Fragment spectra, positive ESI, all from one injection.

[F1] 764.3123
big peaks (>50%): 191.0701 [C11H11O3+], 387.1433 [C21H23O7+]
mid-size peaks (15-50%): 151.0389 [C8H7O3+], 263.0912 [C14H15O5+], 355.1167 [C20H19O6+]
small peaks (<15%): 137.0597 [C8H9O2+], 163.0755, 167.0700 [C9H11O3+], 175.0749 [C11H11O2+], 179.0702 [C10H11O3+], 181.0492 [C9H9O4+], 203.0702 [C12H11O3+], 205.0855 [C12H13O3+], 209.0808 [C11H13O4+], 233.0809 [C13H13O4+], 235.0961 [C13H15O4+], 327.1234 [C19H19O5+], 339.1225, 357.1326, 369.1331 [C21H21O6+], 517.1872
What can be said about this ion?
Tentatively COc1cc(C2OC(c3cc(OC)c(OC(CO)C(O)c4ccc(OC5OC(CO)C(O)C(O)C5O)c(OC)c4)c(OC)c3)C3COCC23)ccc1O or a related isomer (C37H46O16, [M+NH4]+). Likely class: Lignan glycosides. Retention 5.0 min.

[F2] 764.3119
big peaks (>50%): 191.0700 [C11H11O3+], 387.1435 [C21H23O7+]
mid-size peaks (15-50%): 137.0596 [C8H9O2+], 151.0388 [C8H7O3+], 263.0909 [C14H15O5+], 355.1174 [C20H19O6+]
small peaks (<15%): 60.9160, 106.9211, 109.9169, 163.0754 [C10H11O2+], 167.0700 [C9H11O3+], 179.0694 [C10H11O3+], 181.0495 [C9H9O4+], 209.0804 [C11H13O4+], 337.1068 [C20H17O5+], 351.1218 [C21H19O5+], 357.1337 [C20H21O6+], 369.1334 [C21H21O6+], 420.1759 [C32H22N+], 747.4751
Which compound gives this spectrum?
Tentatively COc1cc(C2OC(c3cc(OC)c(OC(CO)C(O)c4ccc(OC5OC(CO)C(O)C(O)C5O)c(OC)c4)c(OC)c3)C3COCC23)ccc1O or a related isomer (C37H46O16, [M+NH4]+). Likely class: Lignan glycosides. Retention 5.1 min.

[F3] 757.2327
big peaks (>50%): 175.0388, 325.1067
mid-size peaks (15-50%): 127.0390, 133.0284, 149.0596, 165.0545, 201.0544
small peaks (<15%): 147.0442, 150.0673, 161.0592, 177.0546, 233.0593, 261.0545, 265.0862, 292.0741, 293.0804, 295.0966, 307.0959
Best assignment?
Tentative formulas, best first: C37H41O17+ 0.74. If right, neutral C37H40O17, [M+H]+. Under C37H41O17+: main product ions: 325.1067 C19H17O5+, 307.0959 C19H15O4+, 295.0966 C18H15O4+, 293.0804 C18H13O4+, 265.0862 C17H13O3+, 261.0545 C17H9O3+, 233.0593 C16H9O2+, 201.0544 C12H9O3+, 177.0546 C10H9O3+, 175.0388 C10H7O3+, 165.0545 C9H9O3+, 149.0596 C9H9O2+, 133.0284 C8H5O2+. Retention 5.1 min.

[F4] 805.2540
big peaks (>50%): 177.0546 [C10H9O3+]
mid-size peaks (15-50%): 325.1068 [C19H17O5+]
small peaks (<15%): 127.0390, 145.0283 [C9H5O2+], 149.0597 [C9H9O2+], 175.0390 [C10H7O3+], 179.0702 [C10H11O3+], 201.0545 [C12H9O3+], 337.1071 [C20H17O5+], 355.1174 [C20H19O6+]
What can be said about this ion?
Best ion formula, uncertain: C38H45O19+. Retention 5.1 min.

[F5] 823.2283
big peaks (>50%): 121.0285 [C7H5O2+], 127.0391
mid-size peaks (15-50%): 139.0389 [C7H7O3+]
small peaks (<15%): 85.0289, 97.0289 [C5H5O2+], 109.0287 [C6H5O2+], 145.0494 [C6H9O4+], 247.0604 [C13H11O5+], 265.0703 [C13H13O6+], 271.0815 [C12H15O7+], 283.0814
Which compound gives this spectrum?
Best ion formula, uncertain: C37H43O21+. Another ion of the same compound would help confirm this. Retention 5.1 min.

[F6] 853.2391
big peaks (>50%): 127.0390, 151.0389 [C8H7O3+]
mid-size peaks (15-50%): 169.0494 [C8H9O4+]
small peaks (<15%): 109.0287 [C6H5O2+], 145.0495 [C6H9O4+], 271.0801, 277.0704 [C14H13O6+], 295.0813 [C14H15O7+]
Best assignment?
Best ion formula, uncertain: C38H45O22+. Retention 5.1 min.

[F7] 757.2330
big peaks (>50%): 175.0388 [C10H7O3+], 325.1067 [C19H17O5+]
mid-size peaks (15-50%): 127.0390, 133.0283 [C8H5O2+], 149.0596 [C9H9O2+], 165.0545 [C9H9O3+], 201.0545 [C12H9O3+]
small peaks (<15%): 147.0437, 150.0674, 161.0596, 177.0546 [C10H9O3+], 233.0595 [C16H9O2+], 261.0544 [C17H9O3+], 265.0858 [C17H13O3+], 292.0725, 293.0803 [C18H13O4+], 307.0963 [C19H15O4+]
Best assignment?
Best ion formula, uncertain: C37H41O17+. Another ion of the same compound would help confirm this. Retention 5.1 min.

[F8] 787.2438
big peaks (>50%): 175.0389 [C10H7O3+], 201.0544 [C12H9O3+], 325.1067 [C19H17O5+], 337.1067 [C20H17O5+], 355.1172 [C20H19O6+]
mid-size peaks (15-50%): 127.0390, 133.0284 [C8H5O2+], 137.0596 [C8H9O2+], 149.0596 [C9H9O2+], 177.0545 [C10H9O3+], 305.0806 [C19H13O4+]
small peaks (<15%): 147.0438 [C9H7O2+], 150.0676, 161.0598 [C10H9O2+], 162.0672, 165.0545 [C9H9O3+], 179.0700 [C10H11O3+], 231.0651 [C13H11O4+], 261.0542 [C17H9O3+], 265.0860 [C17H13O3+], 293.0805 [C18H13O4+], 307.0958 [C19H15O4+]
Annotation?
Best ion formula, uncertain: C38H43O18+. Another ion of the same compound would help confirm this. Retention 5.1 min.

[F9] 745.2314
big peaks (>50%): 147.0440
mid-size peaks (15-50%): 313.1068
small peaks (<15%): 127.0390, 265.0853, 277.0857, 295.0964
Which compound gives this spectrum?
Tentative formulas, best first: C34H42NaO17+ 0.66; C36H41O17+ 0.25. If right, neutral C34H42O17, [M+Na]+. Under C34H42NaO17+: assigned ions: 313.1068 C18H17O5+, 295.0964 C18H15O4+, 265.0853 C17H13O3+, 147.0440 C9H7O2+. Retention 5.1 min.

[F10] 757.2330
big peaks (>50%): 175.0388 [C10H7O3+], 325.1068 [C19H17O5+]
mid-size peaks (15-50%): 127.0390, 133.0283 [C8H5O2+], 149.0597 [C9H9O2+], 165.0546 [C9H9O3+], 201.0544 [C12H9O3+]
small peaks (<15%): 150.0674, 177.0545 [C10H9O3+], 233.0595 [C16H9O2+], 261.0551 [C17H9O3+], 265.0852 [C17H13O3+], 292.0733, 293.0801 [C18H13O4+], 295.0964 [C18H15O4+], 307.0957 [C19H15O4+], 339.1236, 469.1503
Annotation?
Best ion formula, uncertain: C37H41O17+. Another ion of the same compound would help confirm this. Retention 5.1 min.

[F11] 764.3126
big peaks (>50%): 191.0702 [C11H11O3+], 387.1433 [C21H23O7+]
mid-size peaks (15-50%): 151.0389 [C8H7O3+], 263.0915 [C14H15O5+], 355.1176 [C20H19O6+]
small peaks (<15%): 131.0492, 137.0598 [C8H9O2+], 167.0703 [C9H11O3+], 179.0699 [C10H11O3+], 181.0495 [C9H9O4+], 203.0703 [C12H11O3+], 205.0861 [C12H13O3+], 209.0805 [C11H13O4+], 233.0803 [C13H13O4+], 235.0968 [C13H15O4+], 327.1233 [C19H19O5+], 357.1320, 359.1479, 369.1315, 517.1881
What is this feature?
Tentatively COc1cc(C2OC(c3cc(OC)c(OC(CO)C(O)c4ccc(OC5OC(CO)C(O)C(O)C5O)c(OC)c4)c(OC)c3)C3COCC23)ccc1O or a related isomer (C37H46O16, [M+NH4]+). Likely class: Lignan glycosides. Retention 5.1 min.

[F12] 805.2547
big peaks (>50%): 177.0546 [C10H9O3+]
small peaks (<15%): 127.0390, 145.0284 [C9H5O2+], 175.0390 [C10H7O3+], 179.0701 [C10H11O3+], 201.0546 [C12H9O3+], 325.1068 [C19H17O5+], 337.1069 [C20H17O5+], 355.1173 [C20H19O6+]
Annotation?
Best ion formula, uncertain: C38H45O19+. Retention 5.1 min.

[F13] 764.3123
big peaks (>50%): 191.0703 [C11H11O3+], 387.1435 [C21H23O7+]
mid-size peaks (15-50%): 137.0593 [C8H9O2+], 151.0388 [C8H7O3+], 263.0916 [C14H15O5+]
small peaks (<15%): 131.0483 [C9H7O+], 163.0740, 167.0706 [C9H11O3+], 175.0757, 179.0703 [C10H11O3+], 181.0495 [C9H9O4+], 203.0719, 205.0853 [C12H13O3+], 209.0809 [C11H13O4+], 327.1206, 355.1165, 357.1326 [C20H21O6+], 369.1332 [C21H21O6+], 461.5440, 472.3324, 642.8200
Best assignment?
Tentatively COc1cc(C2OC(c3cc(OC)c(OC(CO)C(O)c4ccc(OC5OC(CO)C(O)C(O)C5O)c(OC)c4)c(OC)c3)C3COCC23)ccc1O or a related isomer (C37H46O16, [M+NH4]+). Likely class: Lignan glycosides. Retention 5.1 min.

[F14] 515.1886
big peaks (>50%): 127.0391, 410.1339 [C21H23NaO7+•], 515.1897 [C25H32NaO10+ precursor]
mid-size peaks (15-50%): 483.1628 [C24H28NaO9+ (CH4O lost)]
small peaks (<15%): 87.0238, 111.0438, 181.1223 [C11H17O2+], 184.0960, 191.1064 [C12H15O2+], 191.1428 [C13H19O+], 209.1177 [C12H17O3+], 227.1279 [C12H19O4+], 312.3828, 334.7703, 411.1410 [C21H24NaO7+ (C4H8O3 lost)], 431.0709, 450.0481, 493.1092
What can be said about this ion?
Best ion formula, uncertain: C25H32NaO10+. Another ion of the same compound would help confirm this. Retention 5.2 min.

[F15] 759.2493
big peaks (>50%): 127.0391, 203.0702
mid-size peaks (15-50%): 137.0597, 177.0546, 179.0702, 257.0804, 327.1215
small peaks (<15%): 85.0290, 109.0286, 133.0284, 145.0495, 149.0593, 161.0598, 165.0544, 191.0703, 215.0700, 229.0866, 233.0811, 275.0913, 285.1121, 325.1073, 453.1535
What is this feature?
Tentative formulas, best first: C37H43O17+ 0.87. If right, neutral C37H42O17, [M+H]+. Under C37H43O17+: fragment formulas: 453.1535 C25H25O8+, 325.1073 C19H17O5+, 285.1121 C17H17O4+, 275.0913 C15H15O5+, 257.0804 C15H13O4+, 233.0811 C13H13O4+, 229.0866 C14H13O3+, 215.0700 C13H11O3+, 203.0702 C12H11O3+, 191.0703 C11H11O3+, 179.0702 C10H11O3+, 177.0546 C10H9O3+, 165.0544 C9H9O3+, 161.0598 C10H9O2+, 149.0593 C9H9O2+, 137.0597 C8H9O2+, 133.0284 C8H5O2+, 109.0286 C6H5O2+, 85.0290 C4H5O2+. Retention 5.2 min.

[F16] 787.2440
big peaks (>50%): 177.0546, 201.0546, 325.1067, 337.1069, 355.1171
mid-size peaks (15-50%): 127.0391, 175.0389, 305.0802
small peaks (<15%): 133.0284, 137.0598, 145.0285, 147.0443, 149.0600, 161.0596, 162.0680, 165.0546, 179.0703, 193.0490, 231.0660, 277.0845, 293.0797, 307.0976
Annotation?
Fragments with one fitting formula: 137.0598 C8H9O2+. Retention 5.2 min.

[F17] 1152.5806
big peaks (>50%): 85.0289 [C4H5O2+], 145.0495 [C6H9O4+], 441.3361 [C29H45O3+]
mid-size peaks (15-50%): 97.0286 [C5H5O2+], 127.0391, 163.0598 [C6H11O5+], 325.1112, 395.3310 [C28H43O+], 423.3253 [C29H43O2+], 469.3312 [C30H45O4+]
small peaks (<15%): 91.0397 [C3H7O3+], 109.0286 [C6H5O2+], 115.1134, 191.1411, 203.1793 [C15H23+], 221.1527 [C14H21O2+], 247.1704, 289.0920 [C12H17O8+], 334.8190, 567.3625, 746.2906 [C26H52NO23+], 1070.7716
What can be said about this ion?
C54H90NO25+; most likely C54H86O25 as [M+NH4]+. No structure assigned. Likely class: Prenol lipids. Retention 5.2 min.
Structure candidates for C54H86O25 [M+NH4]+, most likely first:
- CC1(C)CCC2(C(=O)OC3OC(COC4OC(CO)C(O)C(O)C4O)C(O)C(O)C3OC3OC(CO)C(O)C(O)C3O)CCC3(C)C(=CCC4C5(C)CCC(O)C(C)(C(=O)OC6OC(CO)C(O)C(O)C6O)C5CCC43C)C2C1 (11%)
- Glanduloside A, CC1(C)CCC2(C(=O)OC3OC(COC4OC(CO)C(O)C(O)C4O)C(O)C(OC4OC(CO)C(O)C(O)C4O)C3O)CCC3(C)C(=CCC4C5(C)CCC(O)C(C)(C(=O)OC6OC(CO)C(O)C(O)C6O)C5CCC43C)C2C1 (10%)
- CC1(C)CCC2(C(=O)OC3OC(COC4OC(CO)C(O)C(O)C4OC4OC(CO)C(O)C(O)C4O)C(O)C(O)C3O)CCC3(C)C(=CCC4C5(C)CCC(OC6OC(CO)C(O)C(O)C6O)C(C)(C(=O)O)C5CCC43C)C2C1 (9%)
- vaccaroid A, CC1(C)CCC2(C(=O)OC3OC(COC4OC(CO)C(O)C(O)C4OC4OC(CO)C(O)C(O)C4O)C(O)C(OC4OC(CO)C(O)C(O)C4O)C3O)CCC3(C)C(=CCC4C5(C)CCC(O)C(C)(C(=O)O)C5CCC43C)C2C1 (3%)
- other (67%)

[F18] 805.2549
big peaks (>50%): 177.0545 [C10H9O3+]
small peaks (<15%): 127.0390, 145.0282 [C9H5O2+], 149.0596, 175.0389 [C10H7O3+], 179.0700 [C10H11O3+], 201.0544 [C12H9O3+], 325.1067 [C19H17O5+], 337.1071 [C20H17O5+], 355.1172 [C20H19O6+]
Annotation?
Best ion formula, uncertain: C38H45O19+. Retention 5.2 min.

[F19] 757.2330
big peaks (>50%): 325.1069 [C19H17O5+]
mid-size peaks (15-50%): 127.0391, 133.0284 [C8H5O2+], 149.0597 [C9H9O2+], 165.0547 [C9H9O3+], 175.0390 [C10H7O3+], 177.0546 [C10H9O3+]
small peaks (<15%): 145.0282 [C9H5O2+], 150.0678, 161.0596, 201.0545 [C12H9O3+], 233.0594, 261.0544, 265.0860, 293.0805 [C18H13O4+], 307.0961 [C19H15O4+]
Identity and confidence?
Best ion formula, uncertain: C37H41O17+. Another ion of the same compound would help confirm this. Retention 5.2 min.

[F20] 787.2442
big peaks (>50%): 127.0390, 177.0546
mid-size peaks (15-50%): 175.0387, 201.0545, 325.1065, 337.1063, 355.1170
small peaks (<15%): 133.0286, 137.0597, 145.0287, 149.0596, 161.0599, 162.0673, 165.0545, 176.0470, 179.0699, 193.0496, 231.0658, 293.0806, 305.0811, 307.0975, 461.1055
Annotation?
Fragments with one fitting formula: 137.0597 C8H9O2+. Retention 5.2 min.

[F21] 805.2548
big peaks (>50%): 177.0545 [C10H9O3+]
small peaks (<15%): 127.0390, 137.0596, 145.0285 [C9H5O2+], 175.0390 [C10H7O3+], 179.0701 [C10H11O3+], 201.0548 [C12H9O3+], 325.1066 [C19H17O5+], 337.1084, 355.1167 [C20H19O6+]
What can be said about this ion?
Best ion formula, uncertain: C38H45O19+. Retention 5.2 min.

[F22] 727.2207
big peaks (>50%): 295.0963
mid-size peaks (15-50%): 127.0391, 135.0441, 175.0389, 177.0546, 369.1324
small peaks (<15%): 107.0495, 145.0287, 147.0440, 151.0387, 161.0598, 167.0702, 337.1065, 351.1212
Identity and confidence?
Tentative formulas, best first: C34H40NaO16+ 0.52. If right, neutral C34H40O16, [M+Na]+. Under C34H40NaO16+: main product ions: 369.1324 C21H21O6+, 351.1212 C19H20NaO5+, 337.1065 C20H17O5+, 295.0963 C18H15O4+, 177.0546 C10H9O3+, 175.0389 C10H7O3+, 161.0598 C10H9O2+, 135.0441 C8H7O2+, 107.0495 C7H7O+. Retention 5.2 min.

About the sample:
Organism: Saponaria officinalis
Mass spectrometer: Orbitrap Fusion
Material: stem
Setting: botanical garden, adult live plants
Data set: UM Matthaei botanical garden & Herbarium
